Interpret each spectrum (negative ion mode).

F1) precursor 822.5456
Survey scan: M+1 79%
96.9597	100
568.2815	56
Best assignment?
Tentatively the lipid SHexCer 36:1;O3 (C42H81NO12S, [M-H]-). (p = 0.68). Observed at 9.1 min.
Fragment ions: m/z 568.2815 C25H46NO11S-; m/z 96.9597 HO4S-

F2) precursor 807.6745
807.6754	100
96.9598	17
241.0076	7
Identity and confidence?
Likely multiply charged ion. This ion alone may not settle the call. (p = 0.90) The spectrum may be mixed. Observed at 9.3 min.

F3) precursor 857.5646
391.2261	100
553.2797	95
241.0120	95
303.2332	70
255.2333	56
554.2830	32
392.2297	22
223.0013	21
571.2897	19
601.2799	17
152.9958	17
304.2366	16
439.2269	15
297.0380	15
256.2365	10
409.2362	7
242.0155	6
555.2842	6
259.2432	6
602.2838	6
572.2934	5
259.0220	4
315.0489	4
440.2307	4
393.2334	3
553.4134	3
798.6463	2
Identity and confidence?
Best ion formula, uncertain: C46H82O12P-. (p = 0.68) The spectrum may be mixed. Observed at 9.1 min.
Fragment ions: m/z 601.2799 C29H46O11P-; m/z 571.2897 C25H48O12P-; m/z 553.2797 C25H46O11P-; m/z 303.2332 C20H31O2-; m/z 259.2432 C19H31-; m/z 259.0220 C6H12O9P-; m/z 255.2333 C16H31O2-; m/z 241.0120 C6H10O8P-; m/z 223.0013 C6H8O7P-; m/z 152.9958 C3H6O5P-

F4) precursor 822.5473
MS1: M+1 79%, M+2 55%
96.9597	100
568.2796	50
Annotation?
Tentatively the lipid SHexCer 36:1;O3 (C42H81NO12S, [M-H]-). (p = 0.68). Observed at 9.3 min.
Fragment ions: m/z 568.2796 C25H46NO11S-; m/z 96.9597 HO4S-

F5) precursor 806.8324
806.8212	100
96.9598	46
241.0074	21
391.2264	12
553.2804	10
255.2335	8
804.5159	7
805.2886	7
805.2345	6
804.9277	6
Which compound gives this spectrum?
Likely multiply charged ion. This ion alone may not settle the call. (p = 0.90) The spectrum may be mixed. Observed at 9.3 min.

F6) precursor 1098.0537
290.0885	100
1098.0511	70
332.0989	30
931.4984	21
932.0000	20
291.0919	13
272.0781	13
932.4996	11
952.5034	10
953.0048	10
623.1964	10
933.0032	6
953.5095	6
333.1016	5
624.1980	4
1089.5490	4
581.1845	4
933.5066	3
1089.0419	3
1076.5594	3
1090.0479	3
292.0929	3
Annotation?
Likely multiply charged ion. This ion alone may not settle the call. (p = 0.90) The spectrum may be mixed. Observed at 8.9 min.

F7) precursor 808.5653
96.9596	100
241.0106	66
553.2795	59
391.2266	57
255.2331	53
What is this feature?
Tentatively the lipid SHexCer 36:0;O2 (C42H83NO11S, [M-H]-). (p = 0.59) The spectrum may be mixed. Observed at 9.2 min.
Fragment ions: m/z 391.2266 C26H31O3-; m/z 255.2331 C16H31O2-; m/z 96.9596 HO4S-

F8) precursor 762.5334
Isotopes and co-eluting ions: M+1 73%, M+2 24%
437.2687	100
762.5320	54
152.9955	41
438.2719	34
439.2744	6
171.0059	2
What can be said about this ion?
Ion C40H77NO10P-, likely [M-H]- of C40H78NO10P; structure open. (p = 0.99). Observed at 8.9 min.
Chance of each structure for C40H78NO10P [M-H]-: LNAPS 18:0/N-16:0, CCCCCCCCCCCCCCCCCC(=O)OCC(O)COP(=O)(O)OCC(NC(=O)CCCCCCCCCCCCCCC)C(=O)O 21%; none of these 79%
Fragment ions: m/z 762.5320 precursor; m/z 437.2687 C21H42O7P-; m/z 152.9955 C3H6O5P-

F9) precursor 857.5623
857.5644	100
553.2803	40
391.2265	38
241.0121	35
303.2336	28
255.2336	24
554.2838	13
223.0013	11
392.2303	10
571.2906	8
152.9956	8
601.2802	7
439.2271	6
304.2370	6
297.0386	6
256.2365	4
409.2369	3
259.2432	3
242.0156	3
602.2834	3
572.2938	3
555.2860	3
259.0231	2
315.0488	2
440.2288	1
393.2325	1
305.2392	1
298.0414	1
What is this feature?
Best ion formula, uncertain: C46H82O12P-. (p = 0.68) The spectrum may be mixed. Observed at 9.0 min.
Fragment ions: m/z 857.5644 precursor; m/z 601.2802 C29H46O11P-; m/z 571.2906 C25H48O12P-; m/z 553.2803 C25H46O11P-; m/z 303.2336 C20H31O2-; m/z 259.2432 C19H31-; m/z 255.2336 C16H31O2-; m/z 223.0013 C6H8O7P-; m/z 152.9956 C3H6O5P-

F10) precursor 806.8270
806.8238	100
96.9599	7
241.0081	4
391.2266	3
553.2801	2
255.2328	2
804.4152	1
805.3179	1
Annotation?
Likely multiply charged ion. This ion alone may not settle the call. (p = 0.90) The spectrum may be mixed. Observed at 9.3 min.

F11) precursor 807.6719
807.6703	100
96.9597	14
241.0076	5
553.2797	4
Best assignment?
Likely multiply charged ion. This ion alone may not settle the call. (p = 0.90) The spectrum may be mixed. Observed at 9.4 min.

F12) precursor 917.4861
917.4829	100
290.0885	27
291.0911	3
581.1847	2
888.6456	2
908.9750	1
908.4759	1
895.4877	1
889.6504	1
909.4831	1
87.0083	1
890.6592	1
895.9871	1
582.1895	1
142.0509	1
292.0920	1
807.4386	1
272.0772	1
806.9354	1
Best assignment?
Likely multiply charged ion. This ion alone may not settle the call. (p = 0.90) The spectrum may be mixed. Observed at 8.9 min.

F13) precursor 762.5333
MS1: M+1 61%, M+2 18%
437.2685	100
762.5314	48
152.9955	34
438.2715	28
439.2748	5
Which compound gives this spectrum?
Ion C40H77NO10P-, likely [M-H]- of C40H78NO10P; structure open. Likely class: Glycerophospholipids. (p = 0.99). Observed at 8.9 min.
Chance of each structure for C40H78NO10P [M-H]-: LNAPS 18:0/N-16:0, CCCCCCCCCCCCCCCCCC(=O)OCC(O)COP(=O)(O)OCC(NC(=O)CCCCCCCCCCCCCCC)C(=O)O 21%; none of these 79%
Fragment ions: m/z 762.5314 precursor; m/z 437.2685 C21H42O7P-; m/z 152.9955 C3H6O5P-

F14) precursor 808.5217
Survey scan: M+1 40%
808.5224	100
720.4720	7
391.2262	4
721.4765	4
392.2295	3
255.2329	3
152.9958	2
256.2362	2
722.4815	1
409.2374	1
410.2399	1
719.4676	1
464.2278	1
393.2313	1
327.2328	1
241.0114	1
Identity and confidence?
The ion is C44H75NO10P-. Observed at 9.0 min.

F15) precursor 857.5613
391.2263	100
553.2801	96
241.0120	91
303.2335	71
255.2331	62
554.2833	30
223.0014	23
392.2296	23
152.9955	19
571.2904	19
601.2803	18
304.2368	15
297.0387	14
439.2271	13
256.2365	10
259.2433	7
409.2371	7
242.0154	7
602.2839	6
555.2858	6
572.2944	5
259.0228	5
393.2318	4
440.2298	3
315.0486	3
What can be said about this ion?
Best ion formula, uncertain: C46H82O12P-. (p = 0.68) The spectrum may be mixed. Observed at 9.0 min.
Fragment ions: m/z 601.2803 C29H46O11P-; m/z 571.2904 C25H48O12P-; m/z 553.2801 C25H46O11P-; m/z 303.2335 C20H31O2-; m/z 259.2433 C19H31-; m/z 255.2331 C16H31O2-; m/z 241.0120 C6H10O8P-; m/z 223.0014 C6H8O7P-; m/z 152.9955 C3H6O5P-

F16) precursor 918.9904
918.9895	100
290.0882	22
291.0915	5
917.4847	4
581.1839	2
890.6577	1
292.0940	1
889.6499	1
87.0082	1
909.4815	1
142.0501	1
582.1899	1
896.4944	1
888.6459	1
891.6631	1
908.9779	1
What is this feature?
Likely multiply charged ion. This ion alone may not settle the call. (p = 0.90) The spectrum may be mixed. Observed at 8.9 min.
